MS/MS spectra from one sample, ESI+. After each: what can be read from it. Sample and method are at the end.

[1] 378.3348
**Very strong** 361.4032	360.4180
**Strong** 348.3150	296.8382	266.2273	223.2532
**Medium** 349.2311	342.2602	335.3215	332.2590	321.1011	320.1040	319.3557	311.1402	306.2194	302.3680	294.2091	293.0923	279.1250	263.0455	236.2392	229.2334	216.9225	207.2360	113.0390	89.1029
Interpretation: Ion formula probably C22H45NNaO2+. This ion alone may not settle the call. Some main peaks are unassigned, so the spectrum may be mixed. Retention 697 s.

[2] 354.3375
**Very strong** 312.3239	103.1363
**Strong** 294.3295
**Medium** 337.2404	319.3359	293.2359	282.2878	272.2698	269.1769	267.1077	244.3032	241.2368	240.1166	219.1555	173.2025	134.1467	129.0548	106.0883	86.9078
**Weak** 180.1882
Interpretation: Ion formula probably C22H44NO2+. A better scan would help confirm this. Some main peaks are unassigned, so the spectrum may be mixed. Retention 697 s.

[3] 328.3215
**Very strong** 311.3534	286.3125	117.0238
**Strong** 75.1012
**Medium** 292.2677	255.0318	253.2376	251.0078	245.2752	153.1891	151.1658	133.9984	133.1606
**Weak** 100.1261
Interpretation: The ion is C20H42NO2+. Some main peaks are unassigned, so the spectrum may be mixed. Retention 700 s.

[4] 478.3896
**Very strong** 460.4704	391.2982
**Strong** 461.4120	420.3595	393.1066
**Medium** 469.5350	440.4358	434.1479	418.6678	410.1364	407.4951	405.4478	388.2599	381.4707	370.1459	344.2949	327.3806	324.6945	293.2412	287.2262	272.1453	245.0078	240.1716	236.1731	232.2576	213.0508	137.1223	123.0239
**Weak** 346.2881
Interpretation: Ion formula probably C29H52NO4+. Some main peaks are unassigned, so the spectrum may be mixed. Retention 715 s.

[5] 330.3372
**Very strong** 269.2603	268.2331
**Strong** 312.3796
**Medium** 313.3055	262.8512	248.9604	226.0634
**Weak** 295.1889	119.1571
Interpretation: Ion formula probably C20H44NO2+. Some main peaks are unassigned, so the spectrum may be mixed. Retention 705 s.

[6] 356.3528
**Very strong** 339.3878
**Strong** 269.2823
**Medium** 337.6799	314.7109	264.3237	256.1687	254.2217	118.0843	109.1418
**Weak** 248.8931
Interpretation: The ion is C22H46NO2+. Some main peaks are unassigned, so the spectrum may be mixed. Retention 684 s.

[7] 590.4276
**Very strong** 291.2321 [C19H31O2+]	133.0861
**Strong** 247.2065 [C17H27O+]
**Medium** 446.5460	324.0043	259.2720	223.9305	209.1167 [C12H17O3+]	202.9367	202.0313	188.8621	177.1119	165.0913 [C10H13O2+]	147.0800 [C10H11O+]	131.0697 [C6H11O3+]	122.9369	121.0650 [C8H9O+]
Interpretation: Tentatively CCCCCCCCCc1ccc(OCCOCCOCCOCCOCCOCCOCCOCCO)cc1 or a related isomer (C31H56O9, [M+NH4]+). Retention 697 s.
Structure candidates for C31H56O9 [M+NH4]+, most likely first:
CCCCCCCCCc1ccc(OCCOCCOCCOCCOCCOCCOCCOCCO)cc1: 34%
CCC(C)CCC(CC)c1ccc(OCCOCCOCCOCCOCCOCCOCCOCCO)cc1: 4%
CCCCCCC(C)(C)c1ccc(OCCOCCOCCOCCOCCOCCOCCOCCO)cc1: 4%
CCCCC(CCCC)c1ccc(OCCOCCOCCOCCOCCOCCOCCOCCO)cc1: 3%
not listed: 55%

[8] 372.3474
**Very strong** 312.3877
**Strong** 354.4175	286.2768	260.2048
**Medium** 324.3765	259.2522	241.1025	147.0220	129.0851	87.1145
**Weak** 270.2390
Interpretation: The ion is C22H46NO3+. A better scan would help confirm this. Some main peaks are unassigned, so the spectrum may be mixed. Retention 709 s.

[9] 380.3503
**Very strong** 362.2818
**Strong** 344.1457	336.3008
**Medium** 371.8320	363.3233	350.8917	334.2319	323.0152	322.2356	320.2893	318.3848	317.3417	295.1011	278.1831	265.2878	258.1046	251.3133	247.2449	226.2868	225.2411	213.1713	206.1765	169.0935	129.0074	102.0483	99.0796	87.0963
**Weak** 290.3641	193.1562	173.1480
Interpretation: Ion formula probably C22H47NNaO2+. This ion alone may not settle the call. Some main peaks are unassigned, so the spectrum may be mixed. Retention 705 s.

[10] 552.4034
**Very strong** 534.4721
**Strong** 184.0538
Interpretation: Ion formula probably C28H59NO7P+. A better scan would help confirm this. Some main peaks are unassigned, so the spectrum may be mixed. Retention 677 s.

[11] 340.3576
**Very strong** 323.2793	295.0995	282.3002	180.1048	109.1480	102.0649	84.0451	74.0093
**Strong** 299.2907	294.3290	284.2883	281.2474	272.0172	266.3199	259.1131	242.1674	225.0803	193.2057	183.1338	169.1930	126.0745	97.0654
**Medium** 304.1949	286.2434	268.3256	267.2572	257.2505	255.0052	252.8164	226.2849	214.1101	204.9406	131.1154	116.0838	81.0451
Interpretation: Ion formula probably C22H46NO+. A better scan would help confirm this. Some main peaks are unassigned, so the spectrum may be mixed. Retention 710 s.

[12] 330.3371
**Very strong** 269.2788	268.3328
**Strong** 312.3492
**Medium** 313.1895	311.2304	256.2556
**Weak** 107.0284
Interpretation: Ion formula probably C20H44NO2+. Some main peaks are unassigned, so the spectrum may be mixed. Retention 685 s.

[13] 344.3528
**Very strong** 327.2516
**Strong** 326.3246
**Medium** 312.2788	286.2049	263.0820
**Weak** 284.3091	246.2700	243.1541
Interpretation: Ion formula probably C21H46NO2+. A better scan would help confirm this. Some main peaks are unassigned, so the spectrum may be mixed. Retention 706 s.

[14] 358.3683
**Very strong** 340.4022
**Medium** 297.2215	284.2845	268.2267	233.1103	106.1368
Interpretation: Ion formula probably C22H48NO2+. Retention 712 s.

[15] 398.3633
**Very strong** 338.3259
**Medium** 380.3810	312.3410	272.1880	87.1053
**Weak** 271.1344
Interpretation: The ion is C24H48NO3+. A better scan would help confirm this. Some main peaks are unassigned, so the spectrum may be mixed. Retention 707 s.

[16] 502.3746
**Very strong** 291.2328	133.0862
**Strong** 359.2064 [C18H31O7+ (loss of C9H21N)]	247.2065 [C17H27O+]	165.0913 [C10H13O2+]	121.0648 [C8H9O+]
**Medium** 459.2864	452.3481	443.9736	333.6740	329.2986	323.9933	323.9099	315.8902	271.9018	271.1539 [C14H23O5+]	216.9873	209.1175 [C12H17O3+]	201.1553	177.1120	158.8289	147.0807 [C10H11O+]	128.1040	127.1532
Interpretation: Tentatively CCCCCCCCCc1ccc(OCCOCCOCCOCCOCCOCCO)cc1 or a related isomer (C27H48O7, [M+NH4]+). Likely class: Benzene and substituted derivatives. Retention 688 s.
Structure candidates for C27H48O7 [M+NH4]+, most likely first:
CCCCCCCCCc1ccc(OCCOCCOCCOCCOCCOCCO)cc1: 37%
CCCCCCC(C)(C)c1ccc(OCCOCCOCCOCCOCCOCCO)cc1: 29%
CCC(C)CCC(CC)c1ccc(OCCOCCOCCOCCOCCOCCO)cc1: 4%
not listed: 30%

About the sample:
Organism or sample type: Homo sapiens
Acquired on: LTQ Orbitrap Velos
Time: 48 h
Strain: HEK293T
Treatment: viral protein NSP2 plasmid
Material: cells
Title: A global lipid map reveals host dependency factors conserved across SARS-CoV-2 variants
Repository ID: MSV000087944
